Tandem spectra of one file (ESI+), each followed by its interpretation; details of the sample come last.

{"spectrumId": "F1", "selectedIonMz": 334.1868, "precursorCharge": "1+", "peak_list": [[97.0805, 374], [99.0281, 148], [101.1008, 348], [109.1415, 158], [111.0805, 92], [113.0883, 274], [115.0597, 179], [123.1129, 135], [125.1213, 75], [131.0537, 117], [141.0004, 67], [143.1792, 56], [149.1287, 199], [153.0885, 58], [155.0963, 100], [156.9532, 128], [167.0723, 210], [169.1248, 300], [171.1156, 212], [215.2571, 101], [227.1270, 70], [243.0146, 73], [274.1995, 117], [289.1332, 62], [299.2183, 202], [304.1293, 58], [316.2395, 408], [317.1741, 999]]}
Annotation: Ion formula C15H28NO7+; adduct and structure open. This scan alone may not settle the call. Much of the strong signal is not assigned to this ion. It comes off at 154 s.

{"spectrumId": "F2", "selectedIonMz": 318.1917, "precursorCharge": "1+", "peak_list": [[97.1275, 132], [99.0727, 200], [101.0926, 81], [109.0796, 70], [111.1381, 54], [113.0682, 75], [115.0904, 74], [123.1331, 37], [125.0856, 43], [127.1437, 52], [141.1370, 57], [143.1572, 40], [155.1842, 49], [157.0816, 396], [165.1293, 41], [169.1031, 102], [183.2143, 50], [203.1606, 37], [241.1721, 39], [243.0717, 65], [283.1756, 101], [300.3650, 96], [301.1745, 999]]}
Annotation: Ion formula C15H28NO6+; adduct and structure open. This scan alone may not settle the call. Much of the strong signal is not assigned to this ion. It comes off at 155 s.

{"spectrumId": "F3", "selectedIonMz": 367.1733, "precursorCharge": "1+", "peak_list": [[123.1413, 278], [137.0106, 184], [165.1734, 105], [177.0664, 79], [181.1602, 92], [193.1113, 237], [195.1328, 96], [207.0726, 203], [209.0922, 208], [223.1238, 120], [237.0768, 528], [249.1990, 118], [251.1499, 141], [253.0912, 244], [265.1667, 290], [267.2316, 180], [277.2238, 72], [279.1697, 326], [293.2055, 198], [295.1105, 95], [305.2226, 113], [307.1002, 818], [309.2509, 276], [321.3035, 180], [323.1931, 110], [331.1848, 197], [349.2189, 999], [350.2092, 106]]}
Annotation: Ion formula probably C17H28NaO7+. This scan alone may not settle the call. Much of the strong signal is not assigned to this ion. It comes off at 165 s.

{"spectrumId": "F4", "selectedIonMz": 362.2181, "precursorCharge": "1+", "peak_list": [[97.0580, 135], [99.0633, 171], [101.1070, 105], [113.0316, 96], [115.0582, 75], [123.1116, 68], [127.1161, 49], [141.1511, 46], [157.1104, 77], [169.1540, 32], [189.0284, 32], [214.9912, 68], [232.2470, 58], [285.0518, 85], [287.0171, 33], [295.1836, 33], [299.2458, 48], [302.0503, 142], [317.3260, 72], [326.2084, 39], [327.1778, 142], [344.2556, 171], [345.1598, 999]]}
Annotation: Ion formula C17H32NO7+; adduct and structure open. This scan alone may not settle the call. Much of the strong signal is not assigned to this ion. It comes off at 169 s.

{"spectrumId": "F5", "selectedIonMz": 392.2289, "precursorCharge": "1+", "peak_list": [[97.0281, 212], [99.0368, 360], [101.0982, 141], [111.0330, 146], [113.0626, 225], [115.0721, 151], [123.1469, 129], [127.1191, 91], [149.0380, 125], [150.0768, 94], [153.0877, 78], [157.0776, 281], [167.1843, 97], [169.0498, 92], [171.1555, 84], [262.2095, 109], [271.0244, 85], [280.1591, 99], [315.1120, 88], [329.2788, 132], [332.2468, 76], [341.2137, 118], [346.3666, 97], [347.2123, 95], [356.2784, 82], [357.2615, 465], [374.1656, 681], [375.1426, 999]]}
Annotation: Ion formula probably C18H34NO8+. Another ion of the same compound would help confirm this. Much of the strong signal is not assigned to this ion. It comes off at 174 s.

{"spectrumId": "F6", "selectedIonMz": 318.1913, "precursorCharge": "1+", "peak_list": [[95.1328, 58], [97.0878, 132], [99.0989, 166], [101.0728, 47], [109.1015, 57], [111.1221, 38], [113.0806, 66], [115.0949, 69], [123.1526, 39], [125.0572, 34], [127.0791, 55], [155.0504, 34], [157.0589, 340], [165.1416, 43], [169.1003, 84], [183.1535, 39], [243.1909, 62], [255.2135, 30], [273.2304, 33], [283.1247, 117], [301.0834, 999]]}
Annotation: Ion formula C15H28NO6+; adduct and structure open. This scan alone may not settle the call. Much of the strong signal is not assigned to this ion. It comes off at 179 s.

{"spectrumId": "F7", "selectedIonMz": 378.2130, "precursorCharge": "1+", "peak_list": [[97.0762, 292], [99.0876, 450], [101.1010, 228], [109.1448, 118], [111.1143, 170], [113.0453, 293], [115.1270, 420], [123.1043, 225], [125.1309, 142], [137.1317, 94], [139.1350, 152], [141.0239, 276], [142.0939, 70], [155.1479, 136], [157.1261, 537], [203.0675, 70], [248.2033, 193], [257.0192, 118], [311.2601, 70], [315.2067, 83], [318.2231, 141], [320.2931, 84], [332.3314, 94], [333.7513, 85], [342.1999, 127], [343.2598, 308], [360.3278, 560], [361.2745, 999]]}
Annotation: Ion formula probably C17H32NO8+. This scan alone may not settle the call. Much of the strong signal is not assigned to this ion. It comes off at 185 s.

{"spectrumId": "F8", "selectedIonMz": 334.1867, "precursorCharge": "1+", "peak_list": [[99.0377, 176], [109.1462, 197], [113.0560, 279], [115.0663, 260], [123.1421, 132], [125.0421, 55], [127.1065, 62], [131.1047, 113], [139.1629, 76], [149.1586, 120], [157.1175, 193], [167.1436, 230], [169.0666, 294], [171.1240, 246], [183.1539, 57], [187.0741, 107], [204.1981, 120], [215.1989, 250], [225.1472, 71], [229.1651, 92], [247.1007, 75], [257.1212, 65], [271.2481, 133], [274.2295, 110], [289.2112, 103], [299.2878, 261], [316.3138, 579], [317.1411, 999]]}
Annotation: Ion formula C15H28NO7+; adduct and structure open. This scan alone may not settle the call. Much of the strong signal is not assigned to this ion. It comes off at 186 s.

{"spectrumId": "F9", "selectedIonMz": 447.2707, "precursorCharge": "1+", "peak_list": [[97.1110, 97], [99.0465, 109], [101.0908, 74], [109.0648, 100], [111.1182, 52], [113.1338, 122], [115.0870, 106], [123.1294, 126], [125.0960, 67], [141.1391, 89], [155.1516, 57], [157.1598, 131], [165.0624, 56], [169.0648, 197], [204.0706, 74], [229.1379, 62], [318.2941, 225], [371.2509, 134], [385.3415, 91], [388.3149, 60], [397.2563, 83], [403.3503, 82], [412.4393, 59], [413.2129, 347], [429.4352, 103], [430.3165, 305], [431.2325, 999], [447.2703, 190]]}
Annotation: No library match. Formula: undetermined. Fragments with one fitting formula: 141.1391 C8H17N2+, 125.0960 C8H13O+, 115.0870 C5H11N2O+, 109.0648 C7H9O+. It comes off at 191 s.

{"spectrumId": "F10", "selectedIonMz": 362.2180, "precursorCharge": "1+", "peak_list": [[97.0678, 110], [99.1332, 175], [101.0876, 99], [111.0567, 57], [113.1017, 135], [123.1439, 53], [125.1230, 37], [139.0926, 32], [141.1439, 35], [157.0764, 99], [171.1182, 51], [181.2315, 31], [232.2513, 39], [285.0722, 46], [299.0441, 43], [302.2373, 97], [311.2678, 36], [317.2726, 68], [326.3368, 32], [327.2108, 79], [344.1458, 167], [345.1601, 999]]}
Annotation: Ion formula C17H32NO7+; adduct and structure open. This scan alone may not settle the call. Much of the strong signal is not assigned to this ion. It comes off at 201 s.

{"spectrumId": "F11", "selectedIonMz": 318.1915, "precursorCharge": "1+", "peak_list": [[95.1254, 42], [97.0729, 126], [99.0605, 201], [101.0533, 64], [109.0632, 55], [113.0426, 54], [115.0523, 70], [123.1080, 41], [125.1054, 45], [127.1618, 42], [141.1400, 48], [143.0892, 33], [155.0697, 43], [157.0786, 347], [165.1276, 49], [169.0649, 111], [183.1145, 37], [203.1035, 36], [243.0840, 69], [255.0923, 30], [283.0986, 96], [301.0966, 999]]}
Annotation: Ion formula C15H28NO6+; adduct and structure open. This scan alone may not settle the call. Much of the strong signal is not assigned to this ion. It comes off at 202 s.

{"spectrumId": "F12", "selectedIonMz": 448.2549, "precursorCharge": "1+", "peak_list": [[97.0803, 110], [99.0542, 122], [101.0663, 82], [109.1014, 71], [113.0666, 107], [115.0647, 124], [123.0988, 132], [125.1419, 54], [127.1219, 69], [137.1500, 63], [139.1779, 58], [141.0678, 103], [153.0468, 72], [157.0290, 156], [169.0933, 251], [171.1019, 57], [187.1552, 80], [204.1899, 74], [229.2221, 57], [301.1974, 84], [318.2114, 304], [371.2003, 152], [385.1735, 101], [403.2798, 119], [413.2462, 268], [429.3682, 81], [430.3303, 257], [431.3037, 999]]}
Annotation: Ion formula probably C21H38NO9+. This scan alone may not settle the call. Much of the strong signal is not assigned to this ion. It comes off at 204 s.

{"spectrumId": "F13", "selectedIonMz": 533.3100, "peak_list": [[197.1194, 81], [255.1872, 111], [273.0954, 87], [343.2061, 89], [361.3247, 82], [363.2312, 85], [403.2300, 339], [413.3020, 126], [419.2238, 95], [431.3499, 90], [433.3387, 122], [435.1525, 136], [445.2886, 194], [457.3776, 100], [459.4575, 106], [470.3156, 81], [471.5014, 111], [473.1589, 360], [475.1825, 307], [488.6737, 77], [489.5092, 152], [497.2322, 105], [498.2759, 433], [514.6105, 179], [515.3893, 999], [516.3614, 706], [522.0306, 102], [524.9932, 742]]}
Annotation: Ion formula probably C30H45O8+. This scan alone may not settle the call. Much of the strong signal is not assigned to this ion. It comes off at 206 s.

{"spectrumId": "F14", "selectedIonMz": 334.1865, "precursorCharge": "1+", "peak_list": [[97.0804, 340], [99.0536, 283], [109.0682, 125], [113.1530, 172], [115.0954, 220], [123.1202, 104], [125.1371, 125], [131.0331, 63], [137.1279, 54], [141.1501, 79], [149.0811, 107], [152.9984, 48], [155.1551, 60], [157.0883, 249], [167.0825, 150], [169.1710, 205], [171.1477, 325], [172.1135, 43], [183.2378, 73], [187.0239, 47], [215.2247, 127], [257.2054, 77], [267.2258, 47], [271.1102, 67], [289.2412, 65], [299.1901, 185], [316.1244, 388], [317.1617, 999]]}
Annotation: Ion formula C15H28NO7+; adduct and structure open. This scan alone may not settle the call. Much of the strong signal is not assigned to this ion. It comes off at 208 s.

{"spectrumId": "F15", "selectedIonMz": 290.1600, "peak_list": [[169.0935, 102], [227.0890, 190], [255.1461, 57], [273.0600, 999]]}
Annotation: Ion formula C13H24NO6+; adduct and structure open. This scan alone may not settle the call. Much of the strong signal is not assigned to this ion. It comes off at 219 s.

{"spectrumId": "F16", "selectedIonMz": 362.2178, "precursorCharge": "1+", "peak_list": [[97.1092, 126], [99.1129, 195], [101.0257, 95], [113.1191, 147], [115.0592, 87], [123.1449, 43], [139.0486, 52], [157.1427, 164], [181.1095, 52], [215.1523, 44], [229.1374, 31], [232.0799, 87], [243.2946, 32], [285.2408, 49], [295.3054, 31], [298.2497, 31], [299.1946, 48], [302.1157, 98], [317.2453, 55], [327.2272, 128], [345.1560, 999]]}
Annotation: Ion formula C17H32NO7+; adduct and structure open. This scan alone may not settle the call. Much of the strong signal is not assigned to this ion. It comes off at 230 s.

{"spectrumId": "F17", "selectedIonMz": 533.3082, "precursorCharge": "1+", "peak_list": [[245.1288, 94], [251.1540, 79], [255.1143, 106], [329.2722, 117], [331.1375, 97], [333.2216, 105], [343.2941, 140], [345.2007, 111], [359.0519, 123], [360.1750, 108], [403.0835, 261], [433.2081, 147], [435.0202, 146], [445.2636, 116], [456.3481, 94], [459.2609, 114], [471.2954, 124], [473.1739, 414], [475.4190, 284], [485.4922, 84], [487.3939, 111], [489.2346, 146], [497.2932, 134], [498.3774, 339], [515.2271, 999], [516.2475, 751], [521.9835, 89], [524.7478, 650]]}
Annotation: Ion formula probably C25H45N2O10+. Another ion of the same compound would help confirm this. Much of the strong signal is not assigned to this ion. It comes off at 235 s.

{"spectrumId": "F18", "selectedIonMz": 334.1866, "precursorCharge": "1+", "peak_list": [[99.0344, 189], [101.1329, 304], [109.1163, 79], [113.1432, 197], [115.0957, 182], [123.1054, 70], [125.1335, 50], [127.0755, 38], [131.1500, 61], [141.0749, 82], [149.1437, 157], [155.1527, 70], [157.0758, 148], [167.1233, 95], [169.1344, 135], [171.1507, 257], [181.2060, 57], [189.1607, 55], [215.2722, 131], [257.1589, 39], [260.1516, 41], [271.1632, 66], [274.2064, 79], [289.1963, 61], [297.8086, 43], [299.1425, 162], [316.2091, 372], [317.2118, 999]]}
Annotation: Ion formula C15H28NO7+; adduct and structure open. This scan alone may not settle the call. Much of the strong signal is not assigned to this ion. It comes off at 242 s.

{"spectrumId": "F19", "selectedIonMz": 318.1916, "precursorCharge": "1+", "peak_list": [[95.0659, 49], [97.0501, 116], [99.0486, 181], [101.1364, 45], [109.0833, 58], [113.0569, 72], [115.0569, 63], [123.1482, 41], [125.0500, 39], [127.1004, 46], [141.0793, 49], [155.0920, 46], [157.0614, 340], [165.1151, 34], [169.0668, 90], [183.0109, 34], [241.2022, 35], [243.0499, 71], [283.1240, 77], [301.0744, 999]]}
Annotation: Ion formula C15H28NO6+; adduct and structure open. This scan alone may not settle the call. Much of the strong signal is not assigned to this ion. It comes off at 244 s.

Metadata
Acquired on: LTQ Velos ETD
Method: LC-MS/MS lipidomics positive mode
Run type: blank
Title: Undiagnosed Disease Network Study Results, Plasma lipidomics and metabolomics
